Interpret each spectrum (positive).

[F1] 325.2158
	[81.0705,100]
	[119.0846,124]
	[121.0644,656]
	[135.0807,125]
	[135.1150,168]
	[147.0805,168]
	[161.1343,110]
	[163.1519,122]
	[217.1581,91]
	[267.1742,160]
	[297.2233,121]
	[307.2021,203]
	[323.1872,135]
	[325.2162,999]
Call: Composition C22H29O2+; not identified further. This scan alone may not settle the call. (p = 0.92). It comes off at 3.7 min.
Peaks: m/z 81.0705 C6H9+; m/z 119.0846 C9H11+; m/z 121.0644 C8H9O+; m/z 135.0807 C9H11O+ (C13H18O lost); m/z 147.0805 C10H11O+ (C12H18O lost); m/z 217.1581 C15H21O+ (C7H8O lost); m/z 267.1742 C19H23O+ (C3H6O lost); m/z 325.2162 precursor
Structure candidates for C22H28O2 [M+H]+, most likely first: CC12C=CC(=O)C=C1CCC1C2CCC2(C)C1CCC21CCC1=O (0.05); COc1ccc2c(c1)CCC1C2CCC2(C)C3(O)CC=CC12CC3 (0.03); CCC=C1CC2C(CCC3(C)C(=O)CCC23)C2(C)C=CC(=O)C=C12 (0.03); not listed (0.89)

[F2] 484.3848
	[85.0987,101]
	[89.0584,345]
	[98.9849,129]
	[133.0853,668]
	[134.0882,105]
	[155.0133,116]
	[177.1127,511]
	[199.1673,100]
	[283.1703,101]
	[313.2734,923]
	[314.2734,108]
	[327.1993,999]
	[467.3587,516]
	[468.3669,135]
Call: Ion formula probably C24H54NO8+. It comes off at 4.0 min.

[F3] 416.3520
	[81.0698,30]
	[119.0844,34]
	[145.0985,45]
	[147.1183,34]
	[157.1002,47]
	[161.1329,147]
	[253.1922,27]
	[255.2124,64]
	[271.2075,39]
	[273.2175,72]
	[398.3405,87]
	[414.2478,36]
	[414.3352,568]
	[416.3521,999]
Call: Composition C27H46NO2+; not identified further. It comes off at 3.5 min.

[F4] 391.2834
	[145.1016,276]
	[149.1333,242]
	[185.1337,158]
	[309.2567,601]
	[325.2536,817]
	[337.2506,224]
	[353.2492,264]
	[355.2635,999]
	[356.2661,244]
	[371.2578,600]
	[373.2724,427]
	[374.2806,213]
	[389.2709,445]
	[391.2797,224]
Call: Likely 12-Ketolithocholic acid, CC(CCC(=O)O)C1CCC2C3CCC4CC(O)CCC4(C)C3CC(=O)C12C or a close isomer (C24H38O4, [M+H]+). It comes off at 3.6 min.

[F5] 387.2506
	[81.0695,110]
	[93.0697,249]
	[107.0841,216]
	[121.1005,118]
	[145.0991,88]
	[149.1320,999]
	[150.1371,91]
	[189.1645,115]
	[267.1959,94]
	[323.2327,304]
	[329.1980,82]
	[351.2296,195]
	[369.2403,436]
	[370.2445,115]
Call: Precursor loses H2O to 369.2403, 2 H2O to 351.2296. Low-mass fragments fit 149.1320 C11H17+, 121.1005 C9H13+, 93.0697 C7H9+, 81.0695 C6H9+. No formula scored well. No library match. It comes off at 3.5 min.

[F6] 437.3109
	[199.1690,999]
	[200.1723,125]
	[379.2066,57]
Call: Tentative formulas, best first: C22H45O8+ (score 0.27, explains 33%). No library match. It comes off at 3.9 min.

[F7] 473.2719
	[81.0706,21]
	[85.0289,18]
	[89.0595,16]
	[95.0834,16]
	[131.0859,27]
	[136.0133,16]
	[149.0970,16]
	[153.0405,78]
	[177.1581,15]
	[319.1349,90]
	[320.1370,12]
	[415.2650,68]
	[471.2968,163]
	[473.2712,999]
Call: Composition C22H42NaO9+; not identified further. This scan alone may not settle the call. It comes off at 3.9 min.

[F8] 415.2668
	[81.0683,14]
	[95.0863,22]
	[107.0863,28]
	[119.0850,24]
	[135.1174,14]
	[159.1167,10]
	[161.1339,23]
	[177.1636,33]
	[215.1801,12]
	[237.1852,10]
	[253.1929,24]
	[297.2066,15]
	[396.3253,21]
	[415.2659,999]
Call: Low-mass fragments fit 159.1167 C12H15+, 119.0850 C9H11+. No formula scored well. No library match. It comes off at 3.9 min.

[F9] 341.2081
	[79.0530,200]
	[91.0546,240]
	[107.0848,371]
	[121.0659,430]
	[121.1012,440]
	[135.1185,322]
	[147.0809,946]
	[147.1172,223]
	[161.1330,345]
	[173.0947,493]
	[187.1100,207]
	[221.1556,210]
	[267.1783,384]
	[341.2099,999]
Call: Ion formula probably C20H30NaO3+. This ion alone may not settle the call. It comes off at 3.6 min.

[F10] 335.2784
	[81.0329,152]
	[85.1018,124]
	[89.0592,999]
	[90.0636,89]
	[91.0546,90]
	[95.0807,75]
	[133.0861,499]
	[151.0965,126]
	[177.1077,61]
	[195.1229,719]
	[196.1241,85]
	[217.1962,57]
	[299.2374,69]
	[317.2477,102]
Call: Ion formula probably C18H39O5+. (p = 0.51). It comes off at 4.1 min.
Peaks: m/z 81.0329 C5H5O+; m/z 85.1018 C6H13+; m/z 91.0546 C7H7+; m/z 151.0965 C6H15O4+ (C12H24O lost); m/z 195.1229 C8H19O5+ (C10H20 lost)
Structure candidates for C18H38O5 [M+H]+, most likely first: 2-[2-[2-(2-decoxyethoxy)ethoxy]ethoxy]ethanol, CCCCCCCCCCOCCOCCOCCOCCO (0.11); 2-[2-[2-(2-decan-2-yloxyethoxy)ethoxy]ethoxy]ethanol, CCCCCCCCC(C)OCCOCCOCCOCCO (0.06); not listed (0.83)

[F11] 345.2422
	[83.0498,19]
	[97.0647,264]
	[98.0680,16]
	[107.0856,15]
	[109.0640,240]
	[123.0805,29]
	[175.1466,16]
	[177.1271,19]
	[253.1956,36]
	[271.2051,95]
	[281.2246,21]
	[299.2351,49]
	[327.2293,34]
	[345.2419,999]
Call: [M+H]+ of C22H32O3; best candidate, uncertain: 3-oxo-23,24-bisnor-4-cholenoate, CC(C(=O)O)C1CCC2C3CCC4=CC(=O)CCC4(C)C3CCC12C. Class: Steroids and steroid derivatives. (p = 0.57). It comes off at 3.9 min.
Peaks: m/z 83.0498 C5H7O+; m/z 97.0647 C6H9O+; m/z 107.0856 C8H11+; m/z 109.0640 C7H9O+; m/z 123.0805 C8H11O+; m/z 177.1271 C12H17O+ (C10H16O2 lost); m/z 271.2051 C19H27O+ (C3H6O2 lost); m/z 345.2419 precursor
Structure candidates for C22H32O3 [M+H]+, most likely first: 3-oxo-23,24-bisnor-4-cholenoate, CC(C(=O)O)C1CCC2C3CCC4=CC(=O)CCC4(C)C3CCC12C (0.57); CC(O)(C=O)C1CCC2C3CCC4=CC(=O)CCC4(C)C3CCC21C (0.06); Testosterone propionate, CCC(=O)OC1CCC2C3CC=C4CC(=O)CCC4(C)C3CCC12C (0.04); not listed (0.33)

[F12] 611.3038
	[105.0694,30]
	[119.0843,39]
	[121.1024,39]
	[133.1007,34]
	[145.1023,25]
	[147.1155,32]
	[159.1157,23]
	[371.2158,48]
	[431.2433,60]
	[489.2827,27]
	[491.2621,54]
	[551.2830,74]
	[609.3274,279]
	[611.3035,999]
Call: Precursor loses C2H4O2 to 551.2830. Low-mass fragments fit 133.1007 C10H13+, 105.0694 C8H9+. No formula scored well. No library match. It comes off at 4.1 min.

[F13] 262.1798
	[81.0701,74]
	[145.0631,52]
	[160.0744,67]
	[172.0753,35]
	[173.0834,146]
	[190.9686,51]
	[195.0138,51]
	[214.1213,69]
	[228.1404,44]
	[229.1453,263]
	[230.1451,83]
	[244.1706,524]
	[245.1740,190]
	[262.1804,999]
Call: Composition C16H24NO2+; not identified further. This scan alone may not settle the call. It comes off at 4.2 min.

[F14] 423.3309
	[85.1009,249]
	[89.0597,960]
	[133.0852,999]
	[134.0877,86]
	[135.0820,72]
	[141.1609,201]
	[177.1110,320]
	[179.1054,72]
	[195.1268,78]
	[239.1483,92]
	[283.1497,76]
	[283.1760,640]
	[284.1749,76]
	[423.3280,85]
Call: Ion C22H47O7+, likely [M+H]+ of C22H46O7; structure open. This scan alone may not settle the call. (p = 0.73). It comes off at 4.1 min.
Peaks: m/z 85.1009 C6H13+; m/z 89.0597 C4H9O2+; m/z 133.0852 C6H13O3+; m/z 177.1110 C8H17O4+; m/z 179.1054 C11H15O2+; m/z 239.1483 C10H23O6+ (C12H24O lost); m/z 423.3280 precursor
Structure candidates for C22H46O7 [M+H]+, most likely first: CCCCCCCCCCOCCOCCOCCOCCOCCOCCO (0.28); OCCCCCCCCCCCCOCCOCCOCCOCCOCCO (0.04); not listed (0.68)

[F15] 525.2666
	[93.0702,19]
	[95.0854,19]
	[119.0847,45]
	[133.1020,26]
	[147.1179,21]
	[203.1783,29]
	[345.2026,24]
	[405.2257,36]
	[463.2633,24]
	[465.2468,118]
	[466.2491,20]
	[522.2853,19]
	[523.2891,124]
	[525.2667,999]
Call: Precursor loses C6H12O6 to 345.2026. Low-mass fragments fit 95.0854 C7H11+, 93.0702 C7H9+. No formula scored well. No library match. It comes off at 4.0 min.

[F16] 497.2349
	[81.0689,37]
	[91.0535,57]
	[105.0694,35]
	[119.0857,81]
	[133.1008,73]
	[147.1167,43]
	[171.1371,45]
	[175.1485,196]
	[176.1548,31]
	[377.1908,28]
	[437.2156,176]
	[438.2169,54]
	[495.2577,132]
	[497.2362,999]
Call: Ion formula probably C23H38NaO10+. (p = 0.68). It comes off at 3.7 min.
Peaks: m/z 81.0689 C6H9+; m/z 91.0535 C7H7+; m/z 105.0694 C8H9+; m/z 119.0857 C9H11+; m/z 133.1008 C10H13+; m/z 147.1167 C11H15+; m/z 171.1371 C10H19O2+; m/z 175.1485 C13H19+; m/z 437.2156 C23H33O8+ (H5NaO2 lost); m/z 497.2362 precursor

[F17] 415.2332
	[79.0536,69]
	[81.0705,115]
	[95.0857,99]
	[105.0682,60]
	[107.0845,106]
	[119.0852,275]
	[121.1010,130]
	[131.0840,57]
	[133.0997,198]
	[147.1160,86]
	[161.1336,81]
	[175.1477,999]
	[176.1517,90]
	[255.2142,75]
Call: Ion C21H35O8+, likely [M+H]+ of C21H34O8; structure open. (p = 0.87). It comes off at 3.7 min.
Peaks: m/z 79.0536 C6H7+; m/z 81.0705 C6H9+; m/z 95.0857 C7H11+; m/z 107.0845 C8H11+; m/z 119.0852 C9H11+; m/z 121.1010 C9H13+; m/z 147.1160 C11H15+; m/z 175.1477 C13H19+
Structure candidates for C21H34O8 [M+H]+, most likely first: CC(=O)OC(C)C=CC1=C(C)CC(OC2OC(CO)C(O)C(O)C2O)CC1(C)C (in silico) (0.11); not listed (0.89)

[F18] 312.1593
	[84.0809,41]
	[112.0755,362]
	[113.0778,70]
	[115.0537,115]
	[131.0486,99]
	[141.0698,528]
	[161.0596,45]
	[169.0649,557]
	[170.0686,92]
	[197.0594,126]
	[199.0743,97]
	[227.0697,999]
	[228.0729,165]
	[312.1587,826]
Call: [M+H]+ of C19H21NO3, probably Piperettine, O=C(C=CC=CC=Cc1ccc2c(c1)OCO2)N1CCCCC1. Class: Benzodioxoles. (p = 0.71). It comes off at 4.2 min.
Peaks: m/z 84.0809 C5H10N+ tetrahydropyridinium (piperidine type); m/z 112.0755 C6H10NO+ from *C(=O)N1CCCCC1; m/z 115.0537 C9H7+ (C10H15NO3 lost); m/z 131.0486 C9H7O+ (C10H15NO2 lost); m/z 141.0698 C11H9+ (C8H13NO3 lost); m/z 161.0596 C10H9O2+ (C9H13NO lost); m/z 169.0649 C12H9O+ (C7H13NO2 lost); m/z 197.0594 C13H9O2+ (C6H13NO lost); m/z 199.0743 C13H11O2+ from *C=CC=CC=Cc1ccc2c(c1)OCO2; m/z 227.0697 C14H11O3+ from *C(=O)C=CC=CC=Cc1ccc2c(c1)OCO2; m/z 312.1587 precursor
Structure candidates for C19H21NO3 [M+H]+, most likely first: Piperettine, O=C(C=CC=CC=Cc1ccc2c(c1)OCO2)N1CCCCC1 (0.71); not listed (0.29)

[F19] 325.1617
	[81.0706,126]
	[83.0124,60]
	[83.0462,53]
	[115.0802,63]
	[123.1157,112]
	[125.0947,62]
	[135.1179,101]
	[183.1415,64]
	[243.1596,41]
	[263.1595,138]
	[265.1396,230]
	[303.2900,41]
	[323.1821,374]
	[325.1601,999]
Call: Ion formula probably C15H26NaO6+. This scan alone may not settle the call. It comes off at 3.5 min.

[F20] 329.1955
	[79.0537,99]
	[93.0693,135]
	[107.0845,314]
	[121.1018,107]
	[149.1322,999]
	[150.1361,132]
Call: Ion C17H29O6+, likely [M+H]+ of C17H28O6; structure open. (p = 0.90). It comes off at 3.5 min.
Peaks: m/z 79.0537 C6H7+; m/z 93.0693 C7H9+; m/z 107.0845 C8H11+; m/z 121.1018 C9H13+; m/z 149.1322 C11H17+ (C6H12O6 lost)

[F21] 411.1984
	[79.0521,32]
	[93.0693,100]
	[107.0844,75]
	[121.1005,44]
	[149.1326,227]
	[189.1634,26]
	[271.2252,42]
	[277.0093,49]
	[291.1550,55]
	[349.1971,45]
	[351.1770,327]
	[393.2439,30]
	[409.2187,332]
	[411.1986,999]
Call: Ion C19H32NaO8+, likely [M+Na]+ of C19H32O8; structure open. Class: Carboxylic acids and derivatives. (p = 0.93). It comes off at 3.5 min.
Peaks: m/z 93.0693 C7H9+; m/z 107.0844 C8H11+; m/z 121.1005 C9H13+; m/z 149.1326 C11H17+; m/z 189.1634 C14H21+; m/z 349.1971 C18H30NaO5+ (CH2O3 lost); m/z 351.1770 C17H28NaO6+ (C2H4O2 lost); m/z 411.1986 precursor

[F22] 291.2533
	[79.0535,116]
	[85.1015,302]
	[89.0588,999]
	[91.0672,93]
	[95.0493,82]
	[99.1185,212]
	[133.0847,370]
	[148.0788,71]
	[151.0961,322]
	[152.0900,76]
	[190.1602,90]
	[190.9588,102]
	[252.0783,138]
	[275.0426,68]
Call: Ion C16H35O4+, likely [M+H]+ of C16H34O4; structure open. Class: Organooxygen compounds. This scan alone may not settle the call. (p = 0.91). It comes off at 4.3 min.
Peaks: m/z 79.0535 C6H7+; m/z 85.1015 C6H13+; m/z 95.0493 C6H7O+ (C10H28O3 lost); m/z 151.0961 C6H15O4+ (C10H20 lost)
Structure candidates for C16H34O4 [M+H]+, most likely first: 2-[2-(2-decoxyethoxy)ethoxy]ethanol, CCCCCCCCCCOCCOCCOCCO (0.35); 2-[2-[2-(3-methylnonoxy)ethoxy]ethoxy]ethanol, CCCCCCC(C)CCOCCOCCOCCO (0.04); 2-[2-[2-(6-methylnonoxy)ethoxy]ethoxy]ethanol, CCCC(C)CCCCCOCCOCCOCCO (0.04); not listed (0.57)

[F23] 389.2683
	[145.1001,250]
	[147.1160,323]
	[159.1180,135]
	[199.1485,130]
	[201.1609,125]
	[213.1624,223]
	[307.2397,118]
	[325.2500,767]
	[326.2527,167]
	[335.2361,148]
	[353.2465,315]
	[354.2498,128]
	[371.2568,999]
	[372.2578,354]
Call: Ion C24H37O4+, likely [M+H]+ of C24H36O4; structure open. This scan alone may not settle the call. (p = 0.82). It comes off at 3.7 min.
Peaks: m/z 145.1001 C11H13+; m/z 147.1160 C11H15+; m/z 199.1485 C15H19+ (C9H18O4 lost); m/z 213.1624 C16H21+ (C8H16O4 lost); m/z 335.2361 C24H31O+ (3 H2O lost); m/z 353.2465 C24H33O2+ (2 H2O lost); m/z 371.2568 C24H35O3+ (H2O lost)
Structure candidates for C24H36O4 [M+H]+, most likely first: 3,12-Diketocholanic acid, CC(CCC(=O)O)C1CCC2C3CCC4CC(=O)CCC4(C)C3CC(=O)C12C (0.43); 7,12-Dioxo-5beta-cholan-24-oic acid, CC(CCC(=O)O)C1CCC2C3C(=O)CC4CCCCC4(C)C3CC(=O)C12C (0.04); CC(CCC(=O)O)C1CCC2C3CCC4CCCC(=O)C4(C)C3CC(=O)C12C (0.04); 3,7-Diketocholanic acid, CC(CCC(=O)O)C1CCC2C3C(=O)CC4CC(=O)CCC4(C)C3CCC12C (0.03); not listed (0.46)

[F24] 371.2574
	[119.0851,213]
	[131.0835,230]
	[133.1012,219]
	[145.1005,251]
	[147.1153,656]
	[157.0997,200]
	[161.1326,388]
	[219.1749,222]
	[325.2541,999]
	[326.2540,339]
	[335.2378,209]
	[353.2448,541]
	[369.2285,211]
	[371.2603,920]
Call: Low-mass fragments fit 161.1326 C12H17+, 145.1005 C11H13+, 133.1012 C10H13+, 119.0851 C9H11+. No formula scored well. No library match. It comes off at 3.6 min.

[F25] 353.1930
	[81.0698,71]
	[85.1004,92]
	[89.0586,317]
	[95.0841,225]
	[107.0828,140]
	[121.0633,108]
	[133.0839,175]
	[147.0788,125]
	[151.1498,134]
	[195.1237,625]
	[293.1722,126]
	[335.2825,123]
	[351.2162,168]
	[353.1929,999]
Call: Ion formula probably C17H30NaO6+. This scan alone may not settle the call. It comes off at 4.1 min.

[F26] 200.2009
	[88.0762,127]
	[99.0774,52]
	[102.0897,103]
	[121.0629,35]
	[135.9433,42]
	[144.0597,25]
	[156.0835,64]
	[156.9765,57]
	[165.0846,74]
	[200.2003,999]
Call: Ion C12H26NO+, likely [M+H]+ of C12H25NO; structure open. It comes off at 4.3 min.

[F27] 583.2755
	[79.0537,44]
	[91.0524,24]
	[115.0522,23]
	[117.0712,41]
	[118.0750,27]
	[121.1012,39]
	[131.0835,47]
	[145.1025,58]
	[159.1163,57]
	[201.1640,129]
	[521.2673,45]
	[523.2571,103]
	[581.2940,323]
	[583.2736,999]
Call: Low-mass fragments fit 159.1163 C12H15+, 121.1012 C9H13+, 79.0537 C6H7+. No formula scored well. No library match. It comes off at 3.7 min.

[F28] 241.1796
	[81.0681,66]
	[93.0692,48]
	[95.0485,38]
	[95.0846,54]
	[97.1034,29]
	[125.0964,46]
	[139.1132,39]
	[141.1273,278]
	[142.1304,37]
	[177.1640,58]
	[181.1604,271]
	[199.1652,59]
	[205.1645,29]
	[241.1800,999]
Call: Ion formula probably C14H25O3+. This scan alone may not settle the call. It comes off at 3.5 min.

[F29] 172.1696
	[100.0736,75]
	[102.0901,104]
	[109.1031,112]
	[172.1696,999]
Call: Composition C10H22NO+; not identified further. It comes off at 3.5 min.

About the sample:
Organism or sample type: Homo sapiens
MS platform: maXis
Study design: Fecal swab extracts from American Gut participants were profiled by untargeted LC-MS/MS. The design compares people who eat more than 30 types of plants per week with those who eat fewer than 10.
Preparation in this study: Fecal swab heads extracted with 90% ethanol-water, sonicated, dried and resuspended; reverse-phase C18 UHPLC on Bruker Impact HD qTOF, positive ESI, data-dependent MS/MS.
Extract: 90% ethanol-water
Material: feces (swab extract)
Project: AMG Veg 500 09222016
Accession: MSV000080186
